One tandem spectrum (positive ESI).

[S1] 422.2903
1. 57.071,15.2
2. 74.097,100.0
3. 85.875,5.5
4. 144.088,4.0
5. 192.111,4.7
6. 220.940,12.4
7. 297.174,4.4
Tentative composition C24H40NO5+. This scan alone may not settle the call. Elutes at 9.0 min.
Peak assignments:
- 57.071 = C4H9+
- 74.097 = C4H12N+

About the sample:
Source given for the study: environmental samples
Mass spectrometer: Q Exactive
Run details: method: LC-MS/MS positive mode, Q Exactive; setting: CTD cast seawater; material: seawater dissolved organic matter (PPL extract)
Project: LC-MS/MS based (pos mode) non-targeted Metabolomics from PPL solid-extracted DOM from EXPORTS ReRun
